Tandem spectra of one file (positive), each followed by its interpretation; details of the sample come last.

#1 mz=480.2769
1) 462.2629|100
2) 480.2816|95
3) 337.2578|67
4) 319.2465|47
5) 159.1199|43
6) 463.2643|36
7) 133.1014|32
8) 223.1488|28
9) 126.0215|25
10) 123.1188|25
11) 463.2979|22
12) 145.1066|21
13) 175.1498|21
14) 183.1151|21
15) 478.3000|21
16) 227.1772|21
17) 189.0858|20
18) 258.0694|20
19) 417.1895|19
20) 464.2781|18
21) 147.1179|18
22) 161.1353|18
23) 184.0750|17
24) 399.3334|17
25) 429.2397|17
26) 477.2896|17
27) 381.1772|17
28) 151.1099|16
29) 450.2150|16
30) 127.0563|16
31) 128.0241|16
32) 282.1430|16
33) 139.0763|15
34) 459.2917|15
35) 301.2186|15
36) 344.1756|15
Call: Tentative composition C26H42NO5S+. A better scan would help confirm this. RT = 7.4 min

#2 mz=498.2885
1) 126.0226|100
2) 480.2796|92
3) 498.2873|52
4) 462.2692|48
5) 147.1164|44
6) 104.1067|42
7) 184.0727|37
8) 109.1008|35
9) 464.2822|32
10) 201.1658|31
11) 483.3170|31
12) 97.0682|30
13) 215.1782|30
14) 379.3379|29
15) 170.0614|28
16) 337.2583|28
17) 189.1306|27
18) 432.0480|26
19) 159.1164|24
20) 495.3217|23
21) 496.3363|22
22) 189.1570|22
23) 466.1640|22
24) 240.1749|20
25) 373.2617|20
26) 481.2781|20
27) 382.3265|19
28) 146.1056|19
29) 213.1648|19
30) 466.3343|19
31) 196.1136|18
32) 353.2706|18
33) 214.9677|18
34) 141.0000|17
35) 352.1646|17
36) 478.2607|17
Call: Losses from the precursor: H2O to 480.2796, 2 H2O to 462.2692. Low-mass fragments fit 104.1067 C5H14NO+. Often a marker: 104.1067 (choline); isomers are possible. RT = 7.4 min

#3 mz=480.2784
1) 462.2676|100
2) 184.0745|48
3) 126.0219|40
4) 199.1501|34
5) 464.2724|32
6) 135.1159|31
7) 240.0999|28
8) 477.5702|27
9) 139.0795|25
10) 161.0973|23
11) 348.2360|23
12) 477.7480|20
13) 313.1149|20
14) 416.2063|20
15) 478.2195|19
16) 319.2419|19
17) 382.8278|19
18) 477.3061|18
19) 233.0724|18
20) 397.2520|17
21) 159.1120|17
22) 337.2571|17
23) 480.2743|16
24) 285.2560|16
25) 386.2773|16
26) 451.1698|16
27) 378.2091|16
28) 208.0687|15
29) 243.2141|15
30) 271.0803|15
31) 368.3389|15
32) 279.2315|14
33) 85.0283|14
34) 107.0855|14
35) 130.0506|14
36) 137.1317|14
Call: Low-mass fragments fit 130.0506 C5H8NO3+, 107.0855 C8H11+, 85.0283 C4H5O2+. RT = 7.4 min

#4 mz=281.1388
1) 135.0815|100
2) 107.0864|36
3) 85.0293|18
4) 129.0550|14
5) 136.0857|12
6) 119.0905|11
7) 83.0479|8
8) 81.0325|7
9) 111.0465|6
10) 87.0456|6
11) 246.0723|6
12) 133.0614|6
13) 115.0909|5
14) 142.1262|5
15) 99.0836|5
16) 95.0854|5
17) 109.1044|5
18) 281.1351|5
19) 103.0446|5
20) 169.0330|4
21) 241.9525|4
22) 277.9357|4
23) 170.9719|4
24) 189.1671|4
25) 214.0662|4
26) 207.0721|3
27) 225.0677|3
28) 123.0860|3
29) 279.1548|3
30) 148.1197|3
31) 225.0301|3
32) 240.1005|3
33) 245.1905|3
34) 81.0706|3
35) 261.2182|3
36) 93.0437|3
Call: The ion is C15H21O5+. A better scan would help confirm this. RT = 7.5 min.
Annotated peaks: 135.0815 C9H11O+ | 129.0550 C6H9O3+ | 107.0864 C8H11+ | 95.0854 C7H11+ | 85.0293 C4H5O2+

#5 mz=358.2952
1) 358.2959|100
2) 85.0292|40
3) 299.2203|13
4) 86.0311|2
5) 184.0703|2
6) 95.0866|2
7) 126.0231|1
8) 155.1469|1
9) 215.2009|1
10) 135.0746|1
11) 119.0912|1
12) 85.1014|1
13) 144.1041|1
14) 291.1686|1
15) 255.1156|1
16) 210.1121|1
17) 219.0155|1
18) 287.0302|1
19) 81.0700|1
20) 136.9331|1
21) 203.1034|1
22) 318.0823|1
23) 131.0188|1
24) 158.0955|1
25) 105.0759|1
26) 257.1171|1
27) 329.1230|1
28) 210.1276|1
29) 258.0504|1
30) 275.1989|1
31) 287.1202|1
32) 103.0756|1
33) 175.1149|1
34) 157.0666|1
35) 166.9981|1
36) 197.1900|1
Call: The ion is C20H40NO4+. A better scan would help confirm this. RT = 7.5 min.
Annotated peaks: 358.2959 precursor | 95.0866 C7H11+ | 85.0292 C4H5O2+

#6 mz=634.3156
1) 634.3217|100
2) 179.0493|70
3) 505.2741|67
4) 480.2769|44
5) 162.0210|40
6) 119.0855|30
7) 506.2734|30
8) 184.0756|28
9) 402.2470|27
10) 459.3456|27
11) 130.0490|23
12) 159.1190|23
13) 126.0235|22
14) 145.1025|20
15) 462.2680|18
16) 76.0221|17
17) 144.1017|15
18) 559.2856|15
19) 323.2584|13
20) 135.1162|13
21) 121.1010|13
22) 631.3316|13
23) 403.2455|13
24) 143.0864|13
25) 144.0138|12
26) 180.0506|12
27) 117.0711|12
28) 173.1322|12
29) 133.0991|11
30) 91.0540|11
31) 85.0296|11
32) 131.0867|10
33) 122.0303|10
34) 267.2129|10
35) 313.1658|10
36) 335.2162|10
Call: Losses from the precursor: C2H5NO2 to 559.2856, C5H7NO3 to 505.2741. Low-mass fragments fit 145.1025 C11H13+, 143.0864 C11H11+, 131.0867 C10H11+, 121.1010 C9H13+, 119.0855 C9H11+, 117.0711 C9H9+, 91.0540 C7H7+, 85.0296 C4H5O2+. Often a marker: 91.0540 (benzyl or tropylium); isomers are possible. RT = 7.5 min

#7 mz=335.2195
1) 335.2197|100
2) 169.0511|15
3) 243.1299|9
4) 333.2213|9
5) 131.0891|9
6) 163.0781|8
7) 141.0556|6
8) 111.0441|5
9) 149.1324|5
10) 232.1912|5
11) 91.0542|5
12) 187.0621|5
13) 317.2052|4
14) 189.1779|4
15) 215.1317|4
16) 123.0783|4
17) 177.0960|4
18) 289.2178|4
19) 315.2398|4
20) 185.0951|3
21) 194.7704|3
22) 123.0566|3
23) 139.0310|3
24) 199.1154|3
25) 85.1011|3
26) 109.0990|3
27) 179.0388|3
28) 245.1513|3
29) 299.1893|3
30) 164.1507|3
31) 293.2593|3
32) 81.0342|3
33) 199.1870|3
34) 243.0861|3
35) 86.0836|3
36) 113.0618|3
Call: Tentative composition C18H32NaO4+. RT = 7.6 min

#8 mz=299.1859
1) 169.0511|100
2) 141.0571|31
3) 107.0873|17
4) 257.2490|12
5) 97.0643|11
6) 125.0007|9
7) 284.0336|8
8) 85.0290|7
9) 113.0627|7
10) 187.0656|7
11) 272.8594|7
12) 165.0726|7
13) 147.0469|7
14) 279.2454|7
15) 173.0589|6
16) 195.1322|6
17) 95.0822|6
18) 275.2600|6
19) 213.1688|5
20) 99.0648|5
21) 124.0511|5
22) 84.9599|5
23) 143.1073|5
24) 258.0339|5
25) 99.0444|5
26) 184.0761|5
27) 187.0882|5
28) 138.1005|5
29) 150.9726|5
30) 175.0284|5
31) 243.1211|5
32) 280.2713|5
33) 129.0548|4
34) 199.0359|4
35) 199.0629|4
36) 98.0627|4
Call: Tentative composition C16H27O5+. RT = 7.6 min.
Chance of each structure for C16H26O5 [M+H]+: Artemether, COC1OC2OC3(C)CCC4C(C)CCC(C1C)C24OO3, p=0.10 | dibutyl 7-oxabicyclo[2.2.1]heptane-2,3-dicarboxylate, CCCCOC(=O)C1C2CCC(O2)C1C(=O)OCCCC, p=0.06 | not listed, p=0.84
Annotated peaks: 169.0511 C8H9O4+ | 143.1073 C8H15O2+ | 129.0548 C6H9O3+ | 99.0444 C5H7O2+ | 85.0290 C4H5O2+

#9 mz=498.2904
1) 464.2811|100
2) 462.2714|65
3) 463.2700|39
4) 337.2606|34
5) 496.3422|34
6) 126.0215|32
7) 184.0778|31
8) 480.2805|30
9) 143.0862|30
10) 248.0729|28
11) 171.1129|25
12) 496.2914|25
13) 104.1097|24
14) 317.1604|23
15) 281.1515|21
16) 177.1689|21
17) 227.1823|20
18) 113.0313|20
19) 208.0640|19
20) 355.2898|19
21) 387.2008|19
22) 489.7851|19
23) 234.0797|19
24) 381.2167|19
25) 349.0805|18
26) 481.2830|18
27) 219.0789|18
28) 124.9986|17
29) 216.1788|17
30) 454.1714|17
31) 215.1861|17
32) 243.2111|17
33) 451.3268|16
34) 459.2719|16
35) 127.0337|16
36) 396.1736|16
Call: Tentative composition C26H44NO6S+. RT = 7.6 min

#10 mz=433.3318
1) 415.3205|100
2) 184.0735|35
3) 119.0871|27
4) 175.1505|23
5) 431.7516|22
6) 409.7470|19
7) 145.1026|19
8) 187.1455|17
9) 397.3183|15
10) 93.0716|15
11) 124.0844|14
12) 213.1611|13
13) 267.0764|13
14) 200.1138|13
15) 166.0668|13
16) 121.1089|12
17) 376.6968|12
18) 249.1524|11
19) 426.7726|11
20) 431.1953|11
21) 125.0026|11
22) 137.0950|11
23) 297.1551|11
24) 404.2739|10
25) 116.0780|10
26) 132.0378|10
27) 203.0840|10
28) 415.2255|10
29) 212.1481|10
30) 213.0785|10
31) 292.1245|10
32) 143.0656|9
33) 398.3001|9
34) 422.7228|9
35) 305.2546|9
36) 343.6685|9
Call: Low-mass fragments fit 145.1026 C11H13+, 119.0871 C9H11+. RT = 7.6 min

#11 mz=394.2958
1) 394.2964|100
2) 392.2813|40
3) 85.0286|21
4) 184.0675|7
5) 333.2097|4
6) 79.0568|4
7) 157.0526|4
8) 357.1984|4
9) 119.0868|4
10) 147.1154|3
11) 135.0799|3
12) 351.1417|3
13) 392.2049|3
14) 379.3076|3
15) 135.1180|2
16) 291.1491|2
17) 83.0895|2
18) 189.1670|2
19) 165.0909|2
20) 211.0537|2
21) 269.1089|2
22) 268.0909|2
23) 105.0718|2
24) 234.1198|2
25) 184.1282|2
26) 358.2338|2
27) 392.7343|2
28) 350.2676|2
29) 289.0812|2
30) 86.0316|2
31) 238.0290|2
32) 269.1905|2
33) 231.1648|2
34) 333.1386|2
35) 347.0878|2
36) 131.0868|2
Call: Tentative composition C23H40NO4+. RT = 7.7 min

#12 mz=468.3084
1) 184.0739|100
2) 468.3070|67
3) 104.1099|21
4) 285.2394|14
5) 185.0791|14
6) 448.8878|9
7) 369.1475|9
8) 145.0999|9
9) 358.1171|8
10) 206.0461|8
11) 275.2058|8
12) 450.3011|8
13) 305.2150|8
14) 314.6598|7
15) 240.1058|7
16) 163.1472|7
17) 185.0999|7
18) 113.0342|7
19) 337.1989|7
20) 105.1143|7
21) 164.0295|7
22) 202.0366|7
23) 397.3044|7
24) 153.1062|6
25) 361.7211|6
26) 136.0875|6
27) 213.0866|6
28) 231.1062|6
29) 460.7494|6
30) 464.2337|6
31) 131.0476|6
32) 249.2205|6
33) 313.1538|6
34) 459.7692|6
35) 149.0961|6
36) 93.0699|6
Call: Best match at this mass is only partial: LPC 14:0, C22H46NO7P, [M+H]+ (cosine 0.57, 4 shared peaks). Low-mass fragments fit 136.0875 C7H10N3+, 93.0699 C7H9+. RT = 7.7 min

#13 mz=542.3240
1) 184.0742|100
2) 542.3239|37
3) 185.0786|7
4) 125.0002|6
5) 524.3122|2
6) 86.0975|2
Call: The ion is C28H49NO7P+. Likely class: Glycerophospholipids. RT = 7.7 min.
Annotated peaks: 542.3239 precursor | 184.0742 C5H15NO4P+ | 125.0002 C2H6O4P+

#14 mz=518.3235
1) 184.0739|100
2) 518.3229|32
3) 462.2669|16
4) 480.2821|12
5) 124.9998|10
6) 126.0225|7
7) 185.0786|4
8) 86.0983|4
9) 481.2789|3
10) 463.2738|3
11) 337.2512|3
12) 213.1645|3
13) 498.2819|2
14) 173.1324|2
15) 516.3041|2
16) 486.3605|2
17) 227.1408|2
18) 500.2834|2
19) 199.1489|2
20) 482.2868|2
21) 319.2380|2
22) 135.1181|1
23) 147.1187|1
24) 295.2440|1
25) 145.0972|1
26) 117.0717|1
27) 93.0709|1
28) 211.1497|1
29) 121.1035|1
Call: A weak lead: LPC 18:3, C26H48NO7P, [M+H]+. A better scan would help confirm this. RT = 7.7 min.
Annotated peaks: 518.3229 precursor | 184.0739 C5H15NO4P+ | 124.9998 C2H6O4P+

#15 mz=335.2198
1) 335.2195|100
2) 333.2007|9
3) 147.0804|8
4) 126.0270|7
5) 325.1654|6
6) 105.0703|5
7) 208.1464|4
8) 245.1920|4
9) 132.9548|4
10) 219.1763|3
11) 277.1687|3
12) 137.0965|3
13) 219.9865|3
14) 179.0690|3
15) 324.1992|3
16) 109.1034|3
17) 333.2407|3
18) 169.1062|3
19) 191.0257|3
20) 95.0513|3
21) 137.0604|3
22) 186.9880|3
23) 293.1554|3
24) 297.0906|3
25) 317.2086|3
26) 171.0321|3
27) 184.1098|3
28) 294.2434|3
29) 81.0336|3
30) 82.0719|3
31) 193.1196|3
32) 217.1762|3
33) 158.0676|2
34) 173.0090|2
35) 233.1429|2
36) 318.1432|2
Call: Low-mass fragments fit 105.0703 C8H9+. RT = 7.7 min

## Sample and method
Sample origin: Mus musculus
Instrument: maXis 4G
Preparation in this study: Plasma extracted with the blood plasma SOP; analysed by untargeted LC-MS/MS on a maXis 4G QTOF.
This injection: group: germ-free mouse
Dataset: Nobel twin study blood plasma
Keywords: blood, serum, twins, NAFLD, Cirrhosis
